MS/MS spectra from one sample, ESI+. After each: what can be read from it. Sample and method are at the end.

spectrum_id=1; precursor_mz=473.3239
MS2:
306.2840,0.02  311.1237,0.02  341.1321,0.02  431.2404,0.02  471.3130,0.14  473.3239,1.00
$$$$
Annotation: Ion formula probably C27H46NaO5+. A better scan would help confirm this. RT = 6.0 min

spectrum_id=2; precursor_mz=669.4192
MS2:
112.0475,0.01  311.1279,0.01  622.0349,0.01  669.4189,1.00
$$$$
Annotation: Ion formula probably C34H62NaO11+. This ion alone may not settle the call. RT = 6.1 min

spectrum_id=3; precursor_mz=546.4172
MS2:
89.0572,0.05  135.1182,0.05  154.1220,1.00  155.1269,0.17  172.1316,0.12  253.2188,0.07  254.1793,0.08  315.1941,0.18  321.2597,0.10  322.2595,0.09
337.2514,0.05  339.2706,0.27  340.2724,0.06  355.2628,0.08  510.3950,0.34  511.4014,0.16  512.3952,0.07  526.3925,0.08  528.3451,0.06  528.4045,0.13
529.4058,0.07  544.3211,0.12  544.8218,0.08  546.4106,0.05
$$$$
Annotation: Neutral losses: H2O to 528.4045, 2 H2O to 510.3950. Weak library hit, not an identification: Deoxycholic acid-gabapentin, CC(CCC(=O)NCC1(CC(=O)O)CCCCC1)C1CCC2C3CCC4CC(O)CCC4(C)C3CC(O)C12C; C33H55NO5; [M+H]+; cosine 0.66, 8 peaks. RT = 6.5 min

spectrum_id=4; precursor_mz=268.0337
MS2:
99.9871,0.18  154.0632,0.20  155.0730,0.14(C11H9N+•)  164.0512,0.07(C9H7FNO+)  165.0571,0.09  182.0597,0.07(C12H8NO+ (loss of CHClF2))  183.0680,0.60(C12H9NO+•)  184.0591,0.12  185.0651,0.68  190.0462,0.07(C11H6F2N+ (loss of C2H3ClO))
195.0489,0.07  205.0664,0.06  213.0584,0.37  214.0662,0.13(C13H9FNO+ (loss of ClF))  217.0292,0.46(C12H8ClNO+•)  218.0354,0.43  219.0314,0.14  220.0327,0.43  221.0361,0.11  222.0297,0.14
232.0563,0.14(C13H8F2NO+ (loss of HCl))  233.0650,0.84(C13H9F2NO+•)  234.0669,0.09  248.0280,1.00(C13H8ClFNO+ (loss of HF))  249.0280,0.15  250.0252,0.44  253.0104,0.19(C12H6ClF2NO+•)  268.0325,0.55(C13H9ClF2NO+ precursor)
$$$$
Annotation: Ion formula probably C13H9ClF2NO+. RT = 5.6 min

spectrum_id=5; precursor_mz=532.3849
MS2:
89.0598,0.52  121.0645,0.60(C8H9O+)  122.0683,0.06  133.0857,0.84  134.0894,0.06  135.0796,0.05(C9H11O+)  147.0802,0.23(C10H11O+)  149.0954,0.12(C10H13O+)  163.1117,0.08(C11H15O+)  165.0910,0.60(C10H13O2+)
166.0944,0.07  177.1118,0.37  191.1063,0.07(C12H15O2+)  209.1168,0.27(C12H17O3+)  221.1390,0.06  233.1897,1.00(C16H25O+)  234.1935,0.19  259.2056,0.06(C18H27O+)  277.2162,0.95(C18H29O2+)  278.2196,0.20
315.1804,0.09(C16H27O6+)  321.2414,0.12  359.2074,0.05(C18H31O7+)  403.2328,0.43(C20H35O8+)  404.2338,0.09  515.3585,0.26(C28H51O8+ (loss of NH3))  516.3607,0.11  532.3829,0.05(C28H54NO8+ precursor)
$$$$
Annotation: [M+NH4]+ of C28H50O8, probably CC(C)(C)CC(C)(C)c1ccc(OCCOCCOCCOCCOCCOCCOCCO)cc1. RT = 6.7 min.
Structure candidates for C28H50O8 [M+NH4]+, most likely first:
0.76 CC(C)(C)CC(C)(C)c1ccc(OCCOCCOCCOCCOCCOCCOCCO)cc1
0.24 none of these

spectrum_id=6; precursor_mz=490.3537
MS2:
109.0647,0.02  119.0865,0.04  121.0635,0.06  135.0815,0.03  147.0773,0.03  147.1148,0.03  159.1187,0.02  161.0964,0.04  161.1324,0.22(C12H17+)  162.1360,0.06
164.1076,0.02  165.0920,0.05  255.2120,0.18  256.2136,0.03  273.2213,0.51(C19H29O+)  274.2236,0.12  283.2462,0.02  383.2944,0.28(C26H39O2+)  384.2973,0.12  394.3112,0.02
412.3207,0.24(C27H42NO2+ (loss of C2H6O3))  413.3206,0.08  430.3319,1.00(C27H44NO3+ (loss of C2H4O2))  431.3351,0.29  432.3358,0.03  472.3382,0.15  473.3468,0.04  490.3525,0.35(C29H48NO5+ precursor)
$$$$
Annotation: Likely formula C29H47NO5 ([M+H]+, ion C29H48NO5+). A better scan would help confirm this. RT = 4.7 min.
Structure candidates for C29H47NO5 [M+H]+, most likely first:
0.15 CC(=O)OC1CC(CO)CNC12OC1CC3C4CCC5CC(O)CCC5(C)C4CCC3(C)C1C2C (in silico)
0.85 none of these

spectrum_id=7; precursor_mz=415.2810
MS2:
95.0853,0.05(C7H11+)  107.0845,0.15(C8H11+)  121.1002,0.11(C9H13+)  135.1180,0.07  147.1157,0.09  149.1319,0.07(C11H17+)  161.1320,0.14(C12H17+)  175.1473,0.08(C13H19+)  177.1245,0.07(C10H18NaO+)  187.1453,0.05
189.1580,0.05  201.1631,0.07(C15H21+)  207.1387,0.05(C13H19O2+)  209.1527,0.08(C13H21O2+)  216.1843,0.06  229.1921,0.07  243.2063,0.08  253.1904,0.05  261.1871,0.06  275.1996,0.06(C18H27O2+)
339.2608,0.05  357.2799,0.52(C24H37O2+ (loss of H3NaO2))  358.2816,0.13  381.3171,0.10  397.2718,0.06(C24H38NaO3+ (loss of H2O))  398.2741,0.07  413.2563,0.07  415.2840,1.00(C24H40NaO4+ precursor)
$$$$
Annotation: Tentatively ChenoDeoxyCholic acid, CC(CCC(=O)O)C1CCC2C3C(O)CC4CC(O)CCC4(C)C3CCC12C or a related isomer (C24H40O4, [M+Na]+). Likely class: Steroids and steroid derivatives. RT = 5.5 min

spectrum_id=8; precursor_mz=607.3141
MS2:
129.1069,0.02  148.0750,0.34(C9H10NO+)  149.0792,0.03  150.0914,0.03  166.0859,1.00(C9H12NO2+)  167.0903,0.10  168.1014,0.06(C9H14NO2+)  273.1599,0.19(C16H21N2O2+)  274.1649,0.05  275.1762,0.02
291.1699,0.26(C16H23N2O3+)  292.1726,0.06  293.1797,0.04  299.1413,0.04  301.1560,0.03  340.1410,0.02  341.1502,0.03  357.1504,0.04  358.1494,0.02  452.2206,0.03
453.2280,0.02  462.1969,0.02  480.2126,0.05(C26H30N3O6+)  481.2113,0.03  482.2277,0.06(C26H32N3O6+)  483.2300,0.02  587.2870,0.02  588.2913,0.02
$$$$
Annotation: Likely formula C33H42N4O7 ([M+H]+, ion C33H43N4O7+). Likely class: Tetrapyrroles and derivatives. RT = 4.7 min

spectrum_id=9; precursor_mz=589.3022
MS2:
297.1226,0.01  299.1407,0.11(C20H17N3+•)  300.1419,0.02  301.1551,0.05(C17H21N2O3+)  302.1607,0.01  333.1849,0.07(C23H25O2+)  334.1869,0.02  346.1917,0.15(C22H24N3O+)  347.1969,0.04  348.2076,0.26(C22H26N3O+)
349.2103,0.07  392.1976,0.14(C23H26N3O3+)  393.2010,0.05  405.2052,0.08(C26H29O4+)  406.2125,0.23(C24H28N3O3+)  407.2169,0.06  420.2325,0.02  421.2371,0.20  422.2401,0.06  447.2168,0.07(C28H31O5+)
448.2185,0.02  464.2179,1.00(C26H30N3O5+)  465.2245,0.84(C26H31N3O5+•)  466.2303,0.43  467.2359,0.09  468.2437,0.01  572.2807,0.01  589.3023,0.26(C33H41N4O6+ precursor)
$$$$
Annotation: Likely formula C33H40N4O6 ([M+H]+, ion C33H41N4O6+). RT = 4.6 min.
Structure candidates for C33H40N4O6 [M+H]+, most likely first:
0.13 CC=C1C(=CC2=NC(=Cc3[nH]c(CC4NC(=O)C(CC)=C4C)c(C)c3CCC(=O)O)C(CCC(=O)O)=C2C)NC(=O)C1C (in silico)
0.87 none of these

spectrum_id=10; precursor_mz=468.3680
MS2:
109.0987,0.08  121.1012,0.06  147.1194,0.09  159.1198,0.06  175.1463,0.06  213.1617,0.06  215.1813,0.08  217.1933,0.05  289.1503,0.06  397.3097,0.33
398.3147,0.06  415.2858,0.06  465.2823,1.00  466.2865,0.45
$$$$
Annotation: The ion is C27H50NO5+. A better scan would help confirm this. Some main peaks are unassigned, so the spectrum may be mixed. RT = 6.1 min

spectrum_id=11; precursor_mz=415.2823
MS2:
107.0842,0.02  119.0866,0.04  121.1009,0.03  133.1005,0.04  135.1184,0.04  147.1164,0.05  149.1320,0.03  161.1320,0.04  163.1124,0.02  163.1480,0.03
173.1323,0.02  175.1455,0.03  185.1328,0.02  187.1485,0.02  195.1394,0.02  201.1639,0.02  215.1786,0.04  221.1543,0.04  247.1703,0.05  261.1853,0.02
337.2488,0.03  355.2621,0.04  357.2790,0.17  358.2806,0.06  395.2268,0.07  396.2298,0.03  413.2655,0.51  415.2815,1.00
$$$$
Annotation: The ion is C24H40NaO4+. RT = 5.9 min

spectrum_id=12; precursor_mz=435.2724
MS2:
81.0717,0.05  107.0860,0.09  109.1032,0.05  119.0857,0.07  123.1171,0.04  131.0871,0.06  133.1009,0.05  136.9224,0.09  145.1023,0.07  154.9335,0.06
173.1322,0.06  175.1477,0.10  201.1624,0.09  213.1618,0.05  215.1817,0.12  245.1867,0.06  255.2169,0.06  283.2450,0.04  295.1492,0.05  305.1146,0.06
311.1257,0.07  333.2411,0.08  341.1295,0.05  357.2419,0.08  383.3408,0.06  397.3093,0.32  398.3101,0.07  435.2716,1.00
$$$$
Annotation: Small ions: 173.1322 C13H17+, 133.1009 C10H13+, 123.1171 C9H15+, 119.0857 C9H11+, 107.0860 C8H11+. RT = 6.0 min

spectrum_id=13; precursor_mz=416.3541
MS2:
70.0642,0.03(C4H8N+)  107.0863,0.04(C8H11+)  126.1296,0.06  133.1002,0.05(C10H13+)  135.1212,0.04  145.1044,0.04  147.1158,0.10(C11H15+)  161.1331,0.16(C12H17+)  184.1152,0.06  197.1286,0.05
230.1202,0.05  255.2120,0.15  256.2137,0.05  273.2203,0.26(C19H29O+)  274.2260,0.08  398.3407,0.17(C27H44NO+ (loss of H2O))  399.3448,0.06  416.3539,1.00(C27H46NO2+ precursor)
$$$$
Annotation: Likely Tomatidine, CC1CCC2(NC1)OC1CC3C4CCC5CC(O)CCC5(C)C4CCC3(C)C1C2C or a close isomer (C27H45NO2, [M+H]+). A better scan would help confirm this. RT = 5.0 min.
Structure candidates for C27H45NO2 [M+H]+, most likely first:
0.30 Tomatidine, CC1CCC2(NC1)OC1CC3C4CCC5CC(O)CCC5(C)C4CCC3(C)C1C2C
0.03 C=C(CN)CCC1OC2CC3C4CCC5CC(O)CCC5(C)C4CCC3(C)C2C1C
0.03 CC1=C(CCC(C)CN)OC2CC3C4CCC5CC(O)CCC5(C)C4CCC3(C)C12
0.64 none of these

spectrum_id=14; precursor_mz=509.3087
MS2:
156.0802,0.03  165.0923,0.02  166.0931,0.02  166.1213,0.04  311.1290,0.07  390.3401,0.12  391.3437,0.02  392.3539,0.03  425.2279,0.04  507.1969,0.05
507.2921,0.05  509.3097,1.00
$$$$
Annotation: Ion formula probably C26H46NaO8+. This ion alone may not settle the call. RT = 6.1 min

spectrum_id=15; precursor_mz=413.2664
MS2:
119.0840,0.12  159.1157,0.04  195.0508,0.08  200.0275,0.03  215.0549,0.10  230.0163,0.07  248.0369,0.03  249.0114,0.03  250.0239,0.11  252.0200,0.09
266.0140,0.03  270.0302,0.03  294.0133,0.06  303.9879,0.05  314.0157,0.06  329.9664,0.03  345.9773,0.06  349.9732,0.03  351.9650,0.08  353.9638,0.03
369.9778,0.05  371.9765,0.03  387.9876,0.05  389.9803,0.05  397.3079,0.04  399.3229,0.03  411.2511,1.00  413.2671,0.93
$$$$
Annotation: Ion formula probably C24H38NaO4+. RT = 5.7 min

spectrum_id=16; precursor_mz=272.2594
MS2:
86.0614,0.11  88.0732,0.03  100.0751,0.19(C5H10NO+)  118.0863,0.04(C5H12NO2+)  254.2476,1.00(C16H32NO+ (loss of H2O))  255.2502,0.13  256.2571,0.05  272.2586,0.18(C16H34NO2+ precursor)
$$$$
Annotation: Likely formula C16H33NO2 ([M+H]+, ion C16H34NO2+). RT = 5.3 min.
Structure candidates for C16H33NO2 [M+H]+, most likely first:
0.11 CCCCCCCCCCCCN1CCOC(O)C1 (in silico)
0.89 none of these

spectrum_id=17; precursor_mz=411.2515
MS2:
91.0536,0.04  104.0624,0.02  105.0686,0.03  107.0852,0.11(C8H11+)  117.0683,0.03  119.0852,1.00(C9H11+)  120.0871,0.05  135.0805,0.20(C9H11O+)  213.1682,0.03  215.1756,0.03
250.0223,0.03  251.1837,0.02  270.0302,0.03  309.2594,0.05  355.2632,0.04  411.2503,0.20(C24H36NaO4+ precursor)
$$$$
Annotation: Ion formula probably C24H36NaO4+. A better scan would help confirm this. RT = 5.7 min

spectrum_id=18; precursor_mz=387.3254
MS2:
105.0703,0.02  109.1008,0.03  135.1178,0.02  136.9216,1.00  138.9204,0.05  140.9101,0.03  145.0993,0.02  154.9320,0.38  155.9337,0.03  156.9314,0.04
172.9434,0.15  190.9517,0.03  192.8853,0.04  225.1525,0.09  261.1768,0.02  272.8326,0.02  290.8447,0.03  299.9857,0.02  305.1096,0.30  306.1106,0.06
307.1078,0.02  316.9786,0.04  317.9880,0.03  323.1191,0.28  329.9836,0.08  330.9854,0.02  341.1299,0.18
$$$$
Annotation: Ion formula probably C26H43O2+. A better scan would help confirm this. Some main peaks are unassigned, so the spectrum may be mixed. RT = 5.8 min

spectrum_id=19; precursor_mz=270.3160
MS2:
85.1011,0.01  102.1279,0.02(C6H16N+)  167.0717,0.01  168.0817,0.09  184.2056,0.03(C12H26N+ (loss of C6H14))  186.2223,0.35(C12H28N+ (loss of C6H12))  187.2284,0.02  188.0255,0.01  201.0313,0.01  202.0432,0.02
203.0479,0.03  220.0144,0.02  222.0520,0.02  224.0079,0.02  232.0330,0.01  236.0669,0.01  237.0753,0.02  244.0132,0.01  270.3160,1.00(C18H40N+ precursor)
$$$$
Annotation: The ion is C18H40N+. A better scan would help confirm this. RT = 6.0 min

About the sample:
Organism or sample type: Homo sapiens
Instrument: maXis
Preparation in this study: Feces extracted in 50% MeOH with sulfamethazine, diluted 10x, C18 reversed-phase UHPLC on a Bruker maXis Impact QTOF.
Sample: clinical group: HIV infection with opioid and methamphetamine addiction; material: feces; extract: 50% methanol; method: C18 RP-UHPLC, Bruker maXis Impact; treatment: with buffer
Title: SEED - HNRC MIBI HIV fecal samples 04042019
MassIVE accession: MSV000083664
